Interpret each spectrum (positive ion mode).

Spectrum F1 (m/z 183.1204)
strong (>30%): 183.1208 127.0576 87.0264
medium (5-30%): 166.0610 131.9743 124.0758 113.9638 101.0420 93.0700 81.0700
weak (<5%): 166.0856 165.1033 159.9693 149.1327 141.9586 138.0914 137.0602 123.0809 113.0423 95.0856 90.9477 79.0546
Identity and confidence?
Ion formula probably C11H19S+. (p = 0.76). Observed at 151 s.
Fragment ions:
79.0546 C6H7+ (C5H12S lost)
81.0700 C6H9+ (C5H10S lost)
87.0264 C4H7S+ (C7H12 lost)
93.0700 C7H9+ (C4H10S lost)
95.0856 C7H11+ (C4H8S lost)
101.0420 C5H9S+ (C6H10 lost)
113.0423 C6H9S+ (C5H10 lost)
127.0576 C7H11S+ (C4H8 lost)
149.1327 C11H17+ (H2S lost)
183.1208 C11H19S+ precursor

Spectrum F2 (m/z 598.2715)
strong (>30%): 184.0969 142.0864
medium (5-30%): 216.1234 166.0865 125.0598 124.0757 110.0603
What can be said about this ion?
Ion formula probably C25H44NO15+. (p = 0.54). Observed at 164 s.
Fragment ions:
110.0603 C6H8NO+
124.0757 C7H10NO+
125.0598 C7H9O2+
142.0864 C7H12NO2+
166.0865 C9H12NO2+
184.0969 C9H14NO3+
216.1234 C10H18NO4+

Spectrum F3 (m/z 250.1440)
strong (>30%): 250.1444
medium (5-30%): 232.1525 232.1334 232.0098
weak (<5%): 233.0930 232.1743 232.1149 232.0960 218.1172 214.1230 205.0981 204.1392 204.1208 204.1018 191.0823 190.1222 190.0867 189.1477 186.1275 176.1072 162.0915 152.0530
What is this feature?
Ion formula probably C14H20NO3+. Observed at 140 s.

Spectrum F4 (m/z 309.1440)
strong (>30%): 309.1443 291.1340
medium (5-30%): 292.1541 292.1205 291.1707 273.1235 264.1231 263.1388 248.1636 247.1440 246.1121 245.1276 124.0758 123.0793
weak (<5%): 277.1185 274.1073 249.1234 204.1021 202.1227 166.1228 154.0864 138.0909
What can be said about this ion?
Ion formula probably C15H21N2O5+. (p = 0.83). Observed at 178 s.
Fragment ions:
124.0758 C7H10NO+ (C8H11NO4 lost)
138.0909 C8H12NO+ (C7H9NO4 lost)
154.0864 C8H12NO2+ (C7H9NO3 lost)
166.1228 C10H16NO+ (C5H5NO4 lost)
202.1227 C13H16NO+ (C2H5NO4 lost)
204.1021 C12H14NO2+ (C3H7NO3 lost)
245.1276 C14H17N2O2+ (CH2O2 + H2O lost)
246.1121 C14H16NO3+ (CH5NO2 lost)
247.1440 C14H19N2O2+ (CH2O3 lost)
249.1234 C13H17N2O3+ (C2H4O2 lost)
263.1388 C14H19N2O3+ (CH2O2 lost)
264.1231 C14H18NO4+ (CH3NO lost)
273.1235 C15H17N2O3+ (2 H2O lost)
274.1073 C15H16NO4+ (H2O + NH3 lost)
277.1185 C14H17N2O4+ (CH4O lost)
291.1340 C15H19N2O4+ (H2O lost)
309.1443 C15H21N2O5+ precursor

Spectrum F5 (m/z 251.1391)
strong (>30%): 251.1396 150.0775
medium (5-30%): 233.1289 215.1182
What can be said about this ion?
Ion formula probably C13H19N2O3+. Observed at 180 s.

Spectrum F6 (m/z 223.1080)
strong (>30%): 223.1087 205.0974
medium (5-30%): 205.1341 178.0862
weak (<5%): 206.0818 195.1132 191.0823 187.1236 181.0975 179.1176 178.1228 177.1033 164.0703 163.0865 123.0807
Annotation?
Likely formula C11H14N2O3 ([M+H]+, ion C11H15N2O3+). (p = 0.74). Observed at 134 s.
Fragment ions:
123.0807 C8H11O+ (C3H4N2O2 lost)
163.0865 C9H11N2O+ (C2H4O2 lost)
164.0703 C9H10NO2+ (C2H5NO lost)
178.0862 C10H12NO2+ (CH3NO lost)
179.1176 C10H15N2O+ (CO2 lost)
181.0975 C9H13N2O2+ (C2H2O lost)
191.0823 C10H11N2O2+ (CH4O lost)
195.1132 C10H15N2O2+ (CO lost)
205.0974 C11H13N2O2+ (H2O lost)
206.0818 C11H12NO3+ (NH3 lost)
223.1087 C11H15N2O3+ precursor

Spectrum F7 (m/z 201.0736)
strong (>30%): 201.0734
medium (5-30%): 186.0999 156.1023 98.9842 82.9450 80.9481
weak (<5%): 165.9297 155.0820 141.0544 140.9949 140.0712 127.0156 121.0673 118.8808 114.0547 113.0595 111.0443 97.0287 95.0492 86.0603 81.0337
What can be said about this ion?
Ion formula probably C7H14NaO5+. This spectrum alone may not be enough to confirm it. Observed at 42 s.

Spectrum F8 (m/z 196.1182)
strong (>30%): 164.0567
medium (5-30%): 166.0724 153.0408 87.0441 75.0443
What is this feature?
Likely formula C7H14O5 ([M+NH4]+, ion C7H18NO5+). Much of the strong signal is not assigned to this ion. Observed at 57 s.

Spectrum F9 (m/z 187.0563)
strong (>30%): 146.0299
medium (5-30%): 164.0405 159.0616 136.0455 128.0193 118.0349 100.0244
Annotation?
Probably not a sample metabolite as such: magnesium adduct ion, MgC5H11N2O4+. (p = 0.79). Observed at 33 s.

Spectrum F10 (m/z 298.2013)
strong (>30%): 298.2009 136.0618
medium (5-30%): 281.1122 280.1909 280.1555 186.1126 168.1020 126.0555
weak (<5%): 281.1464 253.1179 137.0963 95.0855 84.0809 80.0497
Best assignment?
Composition C16H28NO4+; not identified further. Observed at 149 s.

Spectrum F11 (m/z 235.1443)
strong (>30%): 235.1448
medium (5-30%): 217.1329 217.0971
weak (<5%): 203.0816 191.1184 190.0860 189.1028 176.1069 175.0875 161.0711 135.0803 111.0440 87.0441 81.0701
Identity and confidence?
Composition C13H19N2O2+; not identified further. This scan alone may not settle the call. Observed at 144 s.

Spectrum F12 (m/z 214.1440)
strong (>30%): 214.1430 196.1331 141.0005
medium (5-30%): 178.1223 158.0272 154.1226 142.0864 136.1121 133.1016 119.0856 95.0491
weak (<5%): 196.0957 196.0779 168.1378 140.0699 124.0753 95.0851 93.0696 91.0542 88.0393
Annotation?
Likely formula C11H19NO3 ([M+H]+, ion C11H20NO3+). (p = 0.85). Observed at 129 s.
Fragment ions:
88.0393 C3H6NO2+ (C8H14O lost)
91.0542 C7H7+ (C4H13NO3 lost)
93.0696 C7H9+ (C4H11NO3 lost)
95.0491 C6H7O+ (C5H13NO2 lost)
95.0851 C7H11+ (C4H9NO3 lost)
119.0856 C9H11+ (C2H9NO3 lost)
124.0753 C7H10NO+ (C4H10O2 lost)
136.1121 C9H14N+ (C2H6O3 lost)
140.0699 C7H10NO2+ (C4H10O lost)
142.0864 C7H12NO2+ (C4H8O lost)
154.1226 C9H16NO+ (C2H4O2 lost)
168.1378 C10H18NO+ (CH2O2 lost)
178.1223 C11H16NO+ (2 H2O lost)
196.1331 C11H18NO2+ (H2O lost)
214.1430 C11H20NO3+ precursor

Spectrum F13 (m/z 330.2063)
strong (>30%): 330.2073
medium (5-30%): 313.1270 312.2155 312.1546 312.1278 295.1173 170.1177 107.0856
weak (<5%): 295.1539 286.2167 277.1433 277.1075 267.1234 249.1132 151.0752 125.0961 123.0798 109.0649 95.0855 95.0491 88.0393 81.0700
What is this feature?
Ion formula probably C20H28NO3+. (p = 0.89). Observed at 223 s.
Fragment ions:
81.0700 C6H9+
88.0393 C3H6NO2+
95.0491 C6H7O+
95.0855 C7H11+
107.0856 C8H11+
109.0649 C7H9O+
123.0798 C8H11O+
125.0961 C8H13O+
151.0752 C9H11O2+ (C11H17NO lost)
170.1177 C9H16NO2+ (C11H12O lost)
286.2167 C19H28NO+ (CO2 lost)
330.2073 C20H28NO3+ precursor

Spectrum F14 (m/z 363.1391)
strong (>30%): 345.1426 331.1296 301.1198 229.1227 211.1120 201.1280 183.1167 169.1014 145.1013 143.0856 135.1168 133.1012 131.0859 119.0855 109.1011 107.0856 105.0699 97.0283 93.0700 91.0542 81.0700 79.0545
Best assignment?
Low-mass fragments fit 169.1014 C13H13+, 143.0856 C11H11+, 135.1168 C10H15+, 131.0859 C10H11+, 119.0855 C9H11+, 109.1011 C8H13+, 107.0856 C8H11+, 105.0699 C8H9+, 97.0283 C5H5O2+, 93.0700 C7H9+, 91.0542 C7H7+, 81.0700 C6H9+, 79.0545 C6H7+. Possible markers: 91.0542 (benzyl or tropylium). Observed at 218 s.

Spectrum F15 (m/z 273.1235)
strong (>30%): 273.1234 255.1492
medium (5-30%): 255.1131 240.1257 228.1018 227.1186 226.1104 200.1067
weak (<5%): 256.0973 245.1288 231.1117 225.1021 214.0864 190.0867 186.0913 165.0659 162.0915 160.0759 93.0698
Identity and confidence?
Composition C15H17N2O3+; not identified further. (p = 0.99). Observed at 197 s.
Fragment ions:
93.0698 C7H9+ (C8H8N2O3 lost)
160.0759 C10H10NO+ (C5H7NO2 lost)
162.0915 C10H12NO+ (C5H5NO2 lost)
165.0659 C8H9N2O2+ (C7H8O lost)
186.0913 C12H12NO+ (C3H5NO2 lost)
190.0867 C11H12NO2+ (C4H5NO lost)
200.1067 C13H14NO+ (C2H3NO2 lost)
214.0864 C13H12NO2+ (C2H5NO lost)
225.1021 C14H13N2O+ (CH4O2 lost)
226.1104 C14H14N2O+•
227.1186 C14H15N2O+ (CH2O2 lost)
228.1018 C14H14NO2+ (CH3NO lost)
231.1117 C13H15N2O2+ (C2H2O lost)
245.1288 C14H17N2O2+ (CO lost)
255.1131 C15H15N2O2+ (H2O lost)
256.0973 C15H14NO3+ (NH3 lost)
273.1234 C15H17N2O3+ precursor

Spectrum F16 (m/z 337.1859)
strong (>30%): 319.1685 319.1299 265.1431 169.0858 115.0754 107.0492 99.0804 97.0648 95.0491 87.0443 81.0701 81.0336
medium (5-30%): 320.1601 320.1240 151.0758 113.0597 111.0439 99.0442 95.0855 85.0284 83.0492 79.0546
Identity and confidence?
Ranked ion formulas (unconfirmed): C15H29O8+ (81% of fragment height); C16H25N4O4+ (86% of fragment height). The first would be C15H28O8 as [M+H]+. Assuming C15H29O8+: assigned ions: 265.1431 C15H21O4+, 169.0858 C9H13O3+, 151.0758 C9H11O2+, 115.0754 C6H11O2+, 113.0597 C6H9O2+, 111.0439 C6H7O2+, 107.0492 C7H7O+, 99.0804 C6H11O+, 99.0442 C5H7O2+, 97.0648 C6H9O+, 95.0855 C7H11+, 95.0491 C6H7O+, 87.0443 C4H7O2+, 85.0284 C4H5O2+, 83.0492 C5H7O+, 81.0701 C6H9+, 81.0336 C5H5O+, 79.0546 C6H7+. Observed at 165 s.

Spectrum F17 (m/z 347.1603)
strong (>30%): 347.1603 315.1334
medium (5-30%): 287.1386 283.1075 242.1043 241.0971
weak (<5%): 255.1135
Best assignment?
Tentatively COc1cc(-c2nc3c(n2O)C(=O)CC(C)(C)C3)cc(OC)c1OC or a related isomer (C18H22N2O5, [M+H]+). (p = 0.52). Observed at 225 s.
Fragment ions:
241.0971 C14H13N2O2+ (C4H10O3 lost)
255.1135 C15H15N2O2+ (C3H8O3 lost)
283.1075 C16H15N2O3+ (C2H8O2 lost)
287.1386 C16H19N2O3+ (C2H4O2 lost)
315.1334 C17H19N2O4+ (CH4O lost)
347.1603 C18H23N2O5+ precursor

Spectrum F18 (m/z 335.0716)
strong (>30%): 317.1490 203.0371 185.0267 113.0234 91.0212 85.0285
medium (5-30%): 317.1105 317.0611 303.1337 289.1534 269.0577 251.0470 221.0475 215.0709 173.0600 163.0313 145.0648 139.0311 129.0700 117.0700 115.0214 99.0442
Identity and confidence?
Probably not a sample metabolite as such: calcium adduct ion, CaC11H21NO6S+. (p = 0.54). Observed at 203 s.

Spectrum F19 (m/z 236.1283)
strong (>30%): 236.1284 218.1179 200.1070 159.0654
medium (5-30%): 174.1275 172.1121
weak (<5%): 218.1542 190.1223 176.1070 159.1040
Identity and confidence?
Likely formula C13H17NO3 ([M+H]+, ion C13H18NO3+). (p = 0.88). Observed at 141 s.
Candidates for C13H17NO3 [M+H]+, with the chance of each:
0.08 Virosine B, O=C1C=C2CC3C(O)CC2(O1)C1CCCCN31
0.04 O=C1C=C2CC(O)C3CC2(O1)C1CCCCN31
0.88 not listed
Fragment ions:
172.1121 C12H14N+ (CH2O2 + H2O lost)
174.1275 C12H16N+ (CH2O3 lost)
176.1070 C11H14NO+ (C2H4O2 lost)
190.1223 C12H16NO+ (CH2O2 lost)
200.1070 C13H14NO+ (2 H2O lost)
218.1179 C13H16NO2+ (H2O lost)
236.1284 C13H18NO3+ precursor

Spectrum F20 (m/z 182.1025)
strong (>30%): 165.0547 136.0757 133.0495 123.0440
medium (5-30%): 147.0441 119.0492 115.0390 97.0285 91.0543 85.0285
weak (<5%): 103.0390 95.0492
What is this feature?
Likely formula C6H12O5 ([M+NH4]+, ion C6H16NO5+). Much of the strong signal is not assigned to this ion. Observed at 53 s.

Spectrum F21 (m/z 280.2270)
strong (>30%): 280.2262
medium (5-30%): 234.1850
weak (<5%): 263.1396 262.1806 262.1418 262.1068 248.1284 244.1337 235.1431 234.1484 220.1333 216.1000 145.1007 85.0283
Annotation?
Ion formula probably C17H30NO2+. This spectrum alone may not be enough to confirm it. Observed at 223 s.

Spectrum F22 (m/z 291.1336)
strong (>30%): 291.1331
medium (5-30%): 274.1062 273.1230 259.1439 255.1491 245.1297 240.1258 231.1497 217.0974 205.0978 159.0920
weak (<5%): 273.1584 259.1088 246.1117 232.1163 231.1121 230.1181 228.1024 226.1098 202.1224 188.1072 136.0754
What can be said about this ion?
Composition C15H19N2O4+; not identified further. (p = 0.99). Observed at 225 s.
Fragment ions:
136.0754 C8H10NO+ (C7H9NO3 lost)
159.0920 C10H11N2+ (C5H8O4 lost)
188.1072 C12H14NO+ (C3H5NO3 lost)
202.1224 C13H16NO+ (C2H3NO3 lost)
205.0978 C11H13N2O2+ (C4H6O2 lost)
217.0974 C12H13N2O2+ (C3H6O2 lost)
226.1098 C14H14N2O+•
228.1024 C14H14NO2+ (CH5NO2 lost)
230.1181 C14H16NO2+ (CH3NO2 lost)
231.1121 C13H15N2O2+ (C2H4O2 lost)
246.1117 C14H16NO3+ (CH3NO lost)
259.1088 C14H15N2O3+ (CH4O lost)
273.1230 C15H17N2O3+ (H2O lost)
274.1062 C15H16NO4+ (NH3 lost)
291.1331 C15H19N2O4+ precursor

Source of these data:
Source given for the study: environmental samples
Mass spectrometer: Q Exactive
Extract: solid phase extraction (PPL), methanol
Method: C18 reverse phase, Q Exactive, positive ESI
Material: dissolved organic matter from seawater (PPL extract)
Data set: Lab ETNP 2017 and 2018
Keywords: DOM, marine metabolomes
